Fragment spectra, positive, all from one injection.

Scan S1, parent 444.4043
[57.0731;72 69.0715;49 139.1072;42 139.1147;77 185.1172;965(C10H17O3+) 203.1257;304 217.9697;53 297.2433;225 315.2474;248 339.0148;66 405.2790;215 414.2936;678 427.3784;999(C26H51O4+) 444.4053;234(precursor)]
Call: Best ion formula, uncertain: C26H54NO4+. The call may need more than this one scan. (p = 0.64). Retention 5.9 min.
Possible structures for C26H50O4 [M+NH4]+ (probability): bis (2ethylhexyl) sebacate, CCCCC(CC)COC(=O)CCCCCCCCC(=O)OCC(CC)CCCC 0.19; Dioctyl sebacate, CCCCCCCCOC(=O)CCCCCCCCC(=O)OCCCCCCCC 0.04; other 0.77

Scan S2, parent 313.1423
[91.0552;956(C7H7+) 149.0231;999(C8H5O3+) 205.0837;303 210.9280;163 239.0682;126 296.2316;91]
Call: Likely Benzyl butyl phthalate, CCCCOC(=O)c1ccccc1C(=O)OCc1ccccc1 or a close isomer (C19H20O4, [M+H]+). A better scan would help confirm this. (p = 0.83). Retention 17.9 min.
Possible structures for C19H20O4 [M+H]+ (probability): Benzyl butyl phthalate, CCCCOC(=O)c1ccccc1C(=O)OCc1ccccc1 0.83; other 0.17

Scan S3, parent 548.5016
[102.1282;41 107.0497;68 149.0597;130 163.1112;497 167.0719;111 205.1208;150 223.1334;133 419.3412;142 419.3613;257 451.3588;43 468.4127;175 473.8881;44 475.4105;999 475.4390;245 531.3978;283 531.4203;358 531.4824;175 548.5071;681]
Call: Composition C35H66NO3+; not identified further. A better scan would help confirm this. Retention 8.0 min.

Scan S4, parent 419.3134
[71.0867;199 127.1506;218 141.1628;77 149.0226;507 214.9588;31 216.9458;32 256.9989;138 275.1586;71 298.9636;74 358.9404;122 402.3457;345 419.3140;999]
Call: Composition C26H43O4+; not identified further. A better scan would help confirm this. Retention 7.7 min.

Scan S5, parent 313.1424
[59.0628;47 91.0543;984(C7H7+) 149.0237;999(C8H5O3+) 183.1012;47(C10H15O3+) 186.8874;53 205.0866;336(C12H13O3+) 240.1312;40 277.2184;123 295.1935;45 295.2192;134 313.1450;273(precursor)]
Call: Likely Benzyl butyl phthalate, CCCCOC(=O)c1ccccc1C(=O)OCc1ccccc1 or a close isomer (C19H20O4, [M+H]+). Likely class: Benzene and substituted derivatives. (p = 0.79). Retention 18.4 min.
Possible structures for C19H20O4 [M+H]+ (probability): Benzyl butyl phthalate, CCCCOC(=O)c1ccccc1C(=O)OCc1ccccc1 0.44; other 0.56

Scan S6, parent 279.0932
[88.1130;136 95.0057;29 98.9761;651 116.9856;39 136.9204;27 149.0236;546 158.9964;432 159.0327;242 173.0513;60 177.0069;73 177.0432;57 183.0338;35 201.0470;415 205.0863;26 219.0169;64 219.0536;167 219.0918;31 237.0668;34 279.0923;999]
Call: Composition C18H16OP+; not identified further. Some main peaks are unassigned, so the spectrum may be mixed. Retention 17.9 min.

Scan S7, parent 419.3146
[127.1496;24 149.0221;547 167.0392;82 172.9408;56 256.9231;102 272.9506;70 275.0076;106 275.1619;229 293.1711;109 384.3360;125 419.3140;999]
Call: Composition C26H43O4+; not identified further. A better scan would help confirm this. Retention 8.9 min.

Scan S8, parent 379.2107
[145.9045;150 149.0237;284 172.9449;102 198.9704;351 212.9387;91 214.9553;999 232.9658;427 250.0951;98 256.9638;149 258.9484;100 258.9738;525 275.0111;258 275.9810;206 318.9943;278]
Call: Best ion formula, uncertain: C21H31O6+. This ion alone may not settle the call. Some main peaks are unassigned, so the spectrum may be mixed. Retention 6.9 min.

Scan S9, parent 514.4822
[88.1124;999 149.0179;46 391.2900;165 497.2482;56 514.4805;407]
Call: Best ion formula, uncertain: C31H64NO4+. (p = 0.53). Retention 5.6 min.

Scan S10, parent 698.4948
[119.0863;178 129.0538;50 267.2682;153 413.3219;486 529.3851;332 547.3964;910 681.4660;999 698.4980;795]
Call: Precursor loses NH3 to 681.4660. Small ions: 119.0863 C9H11+. Tentative formulas, best first: C40H69NNaO7+ (92% of fragment height). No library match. Retention 5.9 min.

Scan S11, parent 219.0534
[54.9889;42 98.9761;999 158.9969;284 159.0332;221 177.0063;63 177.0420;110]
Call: Reads as metal adduct ion. (p = 0.60). Retention 7.1 min.

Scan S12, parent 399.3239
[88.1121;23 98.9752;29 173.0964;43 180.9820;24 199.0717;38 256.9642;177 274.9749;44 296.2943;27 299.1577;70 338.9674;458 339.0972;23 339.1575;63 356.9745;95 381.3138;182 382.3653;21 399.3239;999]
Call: Precursor loses H2O to 381.3138. Small ions: 88.1121 C5H14N+. Formula: undetermined. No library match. Retention 14.1 min.

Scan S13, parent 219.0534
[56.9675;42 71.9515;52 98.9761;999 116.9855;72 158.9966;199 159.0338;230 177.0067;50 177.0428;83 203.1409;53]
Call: Reads as metal adduct ion. (p = 0.60). Retention 8.1 min.

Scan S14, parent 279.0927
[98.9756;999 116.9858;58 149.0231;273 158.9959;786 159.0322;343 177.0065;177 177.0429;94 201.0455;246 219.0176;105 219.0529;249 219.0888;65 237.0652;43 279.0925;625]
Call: Composition C18H16OP+; not identified further. Some main peaks are unassigned, so the spectrum may be mixed. Retention 18.1 min.

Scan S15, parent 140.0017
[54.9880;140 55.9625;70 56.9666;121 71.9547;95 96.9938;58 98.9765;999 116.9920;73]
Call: Reads as inorganic or metal-containing ion. (p = 0.80). Retention 18.1 min.

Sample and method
Run type: standard
Material: lipid standards
Method: reversed phase LC-QTOF
Study: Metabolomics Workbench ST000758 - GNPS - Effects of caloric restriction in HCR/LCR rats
Keywords: Metabolomics Workbench, ST000758, MS analysis
Repository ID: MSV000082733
